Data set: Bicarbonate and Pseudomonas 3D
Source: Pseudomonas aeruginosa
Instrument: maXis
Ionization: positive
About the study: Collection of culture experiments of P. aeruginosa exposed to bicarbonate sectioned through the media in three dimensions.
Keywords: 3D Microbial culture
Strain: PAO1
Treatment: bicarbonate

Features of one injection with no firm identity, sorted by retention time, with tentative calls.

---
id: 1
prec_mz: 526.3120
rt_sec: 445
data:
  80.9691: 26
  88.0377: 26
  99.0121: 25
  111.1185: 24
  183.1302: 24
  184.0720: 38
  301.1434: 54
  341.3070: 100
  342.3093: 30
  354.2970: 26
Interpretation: Ion formula probably C24H49NO9P+. A better scan would help confirm this.

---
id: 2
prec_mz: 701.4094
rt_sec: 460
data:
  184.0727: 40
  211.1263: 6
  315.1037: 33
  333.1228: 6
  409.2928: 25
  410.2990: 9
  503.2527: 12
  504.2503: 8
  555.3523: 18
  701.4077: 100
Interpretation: Precursor loses C6H10O4 to 555.3523.

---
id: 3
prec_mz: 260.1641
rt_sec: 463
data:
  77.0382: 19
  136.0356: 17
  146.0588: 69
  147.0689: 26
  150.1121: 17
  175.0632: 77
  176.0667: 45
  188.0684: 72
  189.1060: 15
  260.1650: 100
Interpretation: Likely formula C16H21NO2 ([M+H]+, ion C16H22NO2+). Some main peaks are unassigned, so the spectrum may be mixed.

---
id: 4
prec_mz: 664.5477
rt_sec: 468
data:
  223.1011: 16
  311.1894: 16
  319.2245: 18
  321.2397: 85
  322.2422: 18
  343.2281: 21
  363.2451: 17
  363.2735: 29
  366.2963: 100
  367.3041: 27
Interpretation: Ion formula probably C40H74NO6+. A better scan would help confirm this.

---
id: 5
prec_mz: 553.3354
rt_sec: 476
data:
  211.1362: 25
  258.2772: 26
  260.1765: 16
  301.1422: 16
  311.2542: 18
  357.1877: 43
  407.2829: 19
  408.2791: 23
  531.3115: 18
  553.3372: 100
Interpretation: Composition C28H50NaO9+; not identified further. A better scan would help confirm this.

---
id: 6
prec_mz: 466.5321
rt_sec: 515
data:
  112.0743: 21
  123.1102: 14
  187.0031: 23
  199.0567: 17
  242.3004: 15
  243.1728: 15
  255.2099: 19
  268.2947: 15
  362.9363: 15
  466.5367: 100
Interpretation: Ion formula probably C32H68N+. A better scan would help confirm this. Some main peaks are unassigned, so the spectrum may be mixed.

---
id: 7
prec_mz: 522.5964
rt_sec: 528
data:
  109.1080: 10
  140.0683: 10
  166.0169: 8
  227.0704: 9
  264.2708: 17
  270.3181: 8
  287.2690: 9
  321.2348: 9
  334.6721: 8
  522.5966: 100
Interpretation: Ion formula probably C36H76N+.

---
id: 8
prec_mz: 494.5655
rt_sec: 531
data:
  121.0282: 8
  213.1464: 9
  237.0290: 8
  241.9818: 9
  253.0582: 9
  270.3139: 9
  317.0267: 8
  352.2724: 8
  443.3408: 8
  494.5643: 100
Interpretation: Ion formula probably C34H72N+.

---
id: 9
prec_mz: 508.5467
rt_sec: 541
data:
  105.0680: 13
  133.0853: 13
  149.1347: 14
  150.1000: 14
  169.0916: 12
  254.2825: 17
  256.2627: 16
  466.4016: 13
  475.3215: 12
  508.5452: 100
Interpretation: Ion formula probably C34H70NO+. A better scan would help confirm this.

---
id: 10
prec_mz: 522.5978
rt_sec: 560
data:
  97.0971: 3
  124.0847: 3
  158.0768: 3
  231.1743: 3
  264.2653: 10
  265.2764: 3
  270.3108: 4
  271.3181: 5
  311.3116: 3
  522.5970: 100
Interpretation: Ion formula probably C36H76N+.

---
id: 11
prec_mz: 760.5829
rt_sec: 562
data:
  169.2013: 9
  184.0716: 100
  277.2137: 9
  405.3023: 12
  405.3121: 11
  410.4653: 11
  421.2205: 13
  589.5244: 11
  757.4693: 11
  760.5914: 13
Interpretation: Ion formula probably C42H83NO8P+. (p = 0.81).
Peak formulas, by exact mass: 760.5914 = C42H83NO8P+ precursor; 277.2137 = C18H29O2+; 184.0716 = C5H15NO4P+

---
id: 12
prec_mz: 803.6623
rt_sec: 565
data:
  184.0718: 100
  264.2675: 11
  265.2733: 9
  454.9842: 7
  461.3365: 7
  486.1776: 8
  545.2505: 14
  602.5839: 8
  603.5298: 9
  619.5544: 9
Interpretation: Ion formula probably C45H92N2O7P+.
Peak formulas, by exact mass: 602.5839 = C40H76NO2+; 461.3365 = C25H50O5P+; 264.2675 = C18H34N+; 184.0718 = C5H15NO4P+

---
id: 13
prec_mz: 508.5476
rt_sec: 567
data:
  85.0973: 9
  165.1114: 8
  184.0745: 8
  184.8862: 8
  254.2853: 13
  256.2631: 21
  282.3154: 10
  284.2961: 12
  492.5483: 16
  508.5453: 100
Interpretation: Tentative formulas, best first: C34H70NO+ (41% of fragment height).

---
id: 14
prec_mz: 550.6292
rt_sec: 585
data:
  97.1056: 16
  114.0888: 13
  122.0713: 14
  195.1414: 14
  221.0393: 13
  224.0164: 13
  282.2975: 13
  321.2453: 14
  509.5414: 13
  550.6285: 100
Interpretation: Ion formula probably C38H80N+. Some main peaks are unassigned, so the spectrum may be mixed.

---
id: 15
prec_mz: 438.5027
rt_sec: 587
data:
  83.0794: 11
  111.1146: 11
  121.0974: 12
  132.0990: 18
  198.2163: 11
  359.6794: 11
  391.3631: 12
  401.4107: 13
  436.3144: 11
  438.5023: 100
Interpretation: Ion formula probably C30H64N+. A better scan would help confirm this. Some main peaks are unassigned, so the spectrum may be mixed.

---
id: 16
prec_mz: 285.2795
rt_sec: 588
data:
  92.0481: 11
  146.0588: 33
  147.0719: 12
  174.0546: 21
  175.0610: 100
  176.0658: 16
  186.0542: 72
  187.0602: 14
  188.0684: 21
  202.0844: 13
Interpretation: Unassigned.

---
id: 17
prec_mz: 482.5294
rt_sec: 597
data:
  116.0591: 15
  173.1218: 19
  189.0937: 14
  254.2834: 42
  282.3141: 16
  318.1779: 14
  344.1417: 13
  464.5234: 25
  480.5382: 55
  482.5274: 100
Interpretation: Composition C32H68NO+; not identified further. A better scan would help confirm this. Some main peaks are unassigned, so the spectrum may be mixed.

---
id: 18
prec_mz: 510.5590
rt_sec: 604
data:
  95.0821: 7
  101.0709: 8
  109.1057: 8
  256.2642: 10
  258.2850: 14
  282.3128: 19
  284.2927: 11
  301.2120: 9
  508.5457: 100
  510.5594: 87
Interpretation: Ion formula probably C34H72NO+. A better scan would help confirm this.

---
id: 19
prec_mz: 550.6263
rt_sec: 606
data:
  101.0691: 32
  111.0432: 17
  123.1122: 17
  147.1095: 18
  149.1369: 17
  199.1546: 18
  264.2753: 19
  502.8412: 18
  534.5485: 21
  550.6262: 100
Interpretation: Ion formula probably C38H80N+. A better scan would help confirm this. Some main peaks are unassigned, so the spectrum may be mixed.

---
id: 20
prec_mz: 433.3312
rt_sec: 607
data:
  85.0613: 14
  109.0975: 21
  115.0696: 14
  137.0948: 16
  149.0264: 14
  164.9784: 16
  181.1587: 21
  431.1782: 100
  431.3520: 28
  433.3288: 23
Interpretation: Ion formula probably C27H45O4+. Some main peaks are unassigned, so the spectrum may be mixed.

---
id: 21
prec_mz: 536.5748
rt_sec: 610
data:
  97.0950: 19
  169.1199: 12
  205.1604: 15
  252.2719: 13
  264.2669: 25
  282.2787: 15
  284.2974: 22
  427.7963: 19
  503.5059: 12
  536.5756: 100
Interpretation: Ion formula probably C36H74NO+. A better scan would help confirm this.

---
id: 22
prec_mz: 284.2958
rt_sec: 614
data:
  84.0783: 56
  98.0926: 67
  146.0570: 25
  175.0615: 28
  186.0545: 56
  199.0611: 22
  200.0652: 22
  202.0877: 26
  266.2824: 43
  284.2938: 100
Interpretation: Ion formula probably C18H38NO+. Some main peaks are unassigned, so the spectrum may be mixed.

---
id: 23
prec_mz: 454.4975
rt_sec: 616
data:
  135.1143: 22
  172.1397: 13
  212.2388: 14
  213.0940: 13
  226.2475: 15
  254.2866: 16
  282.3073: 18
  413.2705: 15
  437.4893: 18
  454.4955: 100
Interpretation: Ion formula probably C30H64NO+. A better scan would help confirm this. Some main peaks are unassigned, so the spectrum may be mixed.

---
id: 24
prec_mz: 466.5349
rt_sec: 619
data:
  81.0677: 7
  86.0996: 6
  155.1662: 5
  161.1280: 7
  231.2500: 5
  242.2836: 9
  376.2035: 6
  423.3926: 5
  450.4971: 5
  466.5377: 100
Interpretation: Ion formula probably C32H68N+.

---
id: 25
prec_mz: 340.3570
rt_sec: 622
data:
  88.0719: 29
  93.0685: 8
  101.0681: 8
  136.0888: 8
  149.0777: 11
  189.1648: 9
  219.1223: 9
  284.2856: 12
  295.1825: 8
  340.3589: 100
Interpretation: Ion formula probably C22H46NO+. A better scan would help confirm this.

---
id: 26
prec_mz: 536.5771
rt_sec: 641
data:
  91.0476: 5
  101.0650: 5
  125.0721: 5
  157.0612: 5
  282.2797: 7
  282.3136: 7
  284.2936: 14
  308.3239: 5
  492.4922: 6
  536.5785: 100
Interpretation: Ion formula probably C36H74NO+.

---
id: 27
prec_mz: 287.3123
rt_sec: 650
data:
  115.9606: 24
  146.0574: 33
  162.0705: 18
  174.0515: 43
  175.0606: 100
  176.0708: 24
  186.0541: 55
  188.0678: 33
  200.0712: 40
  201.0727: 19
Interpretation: Not annotated.

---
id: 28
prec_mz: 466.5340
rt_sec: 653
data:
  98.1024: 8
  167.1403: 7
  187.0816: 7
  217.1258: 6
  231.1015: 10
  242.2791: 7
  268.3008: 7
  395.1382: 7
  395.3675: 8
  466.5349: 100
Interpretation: Ion formula probably C32H68N+.

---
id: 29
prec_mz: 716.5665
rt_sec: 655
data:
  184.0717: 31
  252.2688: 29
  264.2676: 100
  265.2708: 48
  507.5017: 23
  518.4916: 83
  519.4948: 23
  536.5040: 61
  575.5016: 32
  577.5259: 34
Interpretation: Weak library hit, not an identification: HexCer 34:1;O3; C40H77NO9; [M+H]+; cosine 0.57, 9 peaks. Precursor loses C6H12O6 to 536.5040.

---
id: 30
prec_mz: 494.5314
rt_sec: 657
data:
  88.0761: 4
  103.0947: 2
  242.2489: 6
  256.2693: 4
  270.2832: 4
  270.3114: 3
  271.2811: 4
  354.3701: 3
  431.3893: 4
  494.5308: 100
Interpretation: Small ions: 88.0761 C4H10NO+.
